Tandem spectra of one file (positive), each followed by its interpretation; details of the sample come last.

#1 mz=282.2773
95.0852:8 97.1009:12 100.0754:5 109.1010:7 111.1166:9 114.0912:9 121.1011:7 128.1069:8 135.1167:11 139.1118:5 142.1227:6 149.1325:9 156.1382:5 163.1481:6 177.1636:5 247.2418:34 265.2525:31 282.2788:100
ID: A weak lead: FA 18:1 amide, C18H35NO, [M+H]+. Retention time: 74.6 min.
Assigned peaks: 95.0852 = C7H11+ | 97.1009 = C7H13+ | 100.0754 = C5H10NO+ | 109.1010 = C8H13+ | 111.1166 = C8H15+ | 114.0912 = C6H12NO+ | 121.1011 = C9H13+ | 128.1069 = C7H14NO+ | 135.1167 = C10H15+ | 139.1118 = C9H15O+ | 142.1227 = C8H16NO+ | 149.1325 = C11H17+ | 156.1382 = C9H18NO+ | 247.2418 = C18H31+ loss of H2O + NH3 | 265.2525 = C18H33O+ loss of NH3 | 282.2788 = precursor

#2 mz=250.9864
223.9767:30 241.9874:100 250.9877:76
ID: Likely inorganic or metal-containing ion. Retention time: 75.1 min.

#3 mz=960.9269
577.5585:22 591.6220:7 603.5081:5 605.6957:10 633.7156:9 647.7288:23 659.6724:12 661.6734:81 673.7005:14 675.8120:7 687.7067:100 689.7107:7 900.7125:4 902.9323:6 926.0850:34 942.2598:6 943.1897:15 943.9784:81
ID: Tentative composition C62H122NO5+. This scan alone may not settle the call. Retention time: 74.4 min.

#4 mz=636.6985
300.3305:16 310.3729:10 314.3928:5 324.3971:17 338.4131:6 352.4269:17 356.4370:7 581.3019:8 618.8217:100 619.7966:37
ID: Likely inorganic or metal-containing ion. This scan alone may not settle the call. Retention time: 74.4 min.

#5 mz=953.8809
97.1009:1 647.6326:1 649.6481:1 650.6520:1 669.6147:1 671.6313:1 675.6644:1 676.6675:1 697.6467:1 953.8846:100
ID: Tentative composition C61H118NaO5+. Retention time: 74.7 min.
Assigned peaks: 97.1009 = C7H13+ | 649.6481 = C43H85O3+ | 669.6147 = C43H82NaO3+ | 697.6467 = C45H86NaO3+ | 953.8846 = precursor

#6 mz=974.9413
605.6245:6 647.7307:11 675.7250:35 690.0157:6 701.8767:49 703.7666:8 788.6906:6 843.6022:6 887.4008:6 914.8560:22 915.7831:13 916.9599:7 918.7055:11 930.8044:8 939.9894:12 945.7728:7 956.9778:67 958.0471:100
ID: Tentative composition C63H124NO5+. This scan alone may not settle the call. Retention time: 74.6 min.

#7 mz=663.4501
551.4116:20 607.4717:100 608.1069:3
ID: The ion is C42H64O4P+. This scan alone may not settle the call. Retention time: 75.0 min.

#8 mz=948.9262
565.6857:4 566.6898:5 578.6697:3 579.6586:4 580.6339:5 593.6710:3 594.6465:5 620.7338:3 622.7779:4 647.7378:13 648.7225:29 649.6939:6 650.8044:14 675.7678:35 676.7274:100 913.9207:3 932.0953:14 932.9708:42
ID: Tentative composition C61H122NO5+. This scan alone may not settle the call. Retention time: 74.6 min.

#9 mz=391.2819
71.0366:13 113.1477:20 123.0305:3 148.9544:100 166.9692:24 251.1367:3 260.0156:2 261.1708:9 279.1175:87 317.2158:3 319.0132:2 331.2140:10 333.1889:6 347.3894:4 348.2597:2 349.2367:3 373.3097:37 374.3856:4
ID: Tentative composition C24H39O4+. This scan alone may not settle the call. Much of the strong signal is not assigned to this ion. Retention time: 74.5 min.

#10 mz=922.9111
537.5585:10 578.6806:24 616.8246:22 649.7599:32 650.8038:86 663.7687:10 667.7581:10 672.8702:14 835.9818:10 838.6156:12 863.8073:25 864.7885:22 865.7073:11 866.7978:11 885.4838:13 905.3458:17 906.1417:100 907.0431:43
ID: Tentative composition C59H120NO5+. This scan alone may not settle the call. Retention time: 74.9 min.

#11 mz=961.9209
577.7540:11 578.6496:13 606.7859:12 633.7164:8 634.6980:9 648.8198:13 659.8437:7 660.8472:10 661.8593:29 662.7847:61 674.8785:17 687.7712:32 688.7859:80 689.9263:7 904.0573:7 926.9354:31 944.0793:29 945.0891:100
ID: Tentative composition C61H121N2O5+. This ion alone may not settle the call. Retention time: 74.3 min.

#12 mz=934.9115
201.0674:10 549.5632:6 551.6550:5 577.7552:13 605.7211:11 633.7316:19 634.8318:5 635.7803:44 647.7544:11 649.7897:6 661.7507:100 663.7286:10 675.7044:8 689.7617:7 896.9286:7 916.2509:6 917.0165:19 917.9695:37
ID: Tentative composition C60H120NO5+. This scan alone may not settle the call. Retention time: 74.5 min.

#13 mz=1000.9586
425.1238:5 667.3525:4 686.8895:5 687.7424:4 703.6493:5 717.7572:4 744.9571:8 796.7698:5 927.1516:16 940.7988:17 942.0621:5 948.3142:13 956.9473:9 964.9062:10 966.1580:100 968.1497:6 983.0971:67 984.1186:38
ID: Tentative composition C65H126NO5+. This scan alone may not settle the call. Retention time: 74.8 min.

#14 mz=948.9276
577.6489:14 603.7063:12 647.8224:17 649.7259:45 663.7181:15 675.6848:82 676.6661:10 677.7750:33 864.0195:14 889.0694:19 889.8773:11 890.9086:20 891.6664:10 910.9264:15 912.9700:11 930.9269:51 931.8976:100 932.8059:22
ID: Tentative composition C61H122NO5+. Retention time: 75.0 min.

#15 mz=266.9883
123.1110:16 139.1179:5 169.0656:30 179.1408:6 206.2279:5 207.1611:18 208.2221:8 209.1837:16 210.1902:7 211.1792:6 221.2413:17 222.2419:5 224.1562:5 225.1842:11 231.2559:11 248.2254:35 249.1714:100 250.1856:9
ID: Likely inorganic or metal-containing ion. This scan alone may not settle the call. Retention time: 74.5 min.

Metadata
Sample origin: Homo sapiens
MS platform: LTQ Orbitrap Velos
Study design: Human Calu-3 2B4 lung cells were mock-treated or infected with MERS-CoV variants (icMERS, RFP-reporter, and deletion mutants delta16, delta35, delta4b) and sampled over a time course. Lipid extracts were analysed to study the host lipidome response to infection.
Treatment: MERS-CoV delta35 mutant infection
Method: lipidomics, positive mode
Material: Calu-3 2B4 cells
Time: 18 hours
Project: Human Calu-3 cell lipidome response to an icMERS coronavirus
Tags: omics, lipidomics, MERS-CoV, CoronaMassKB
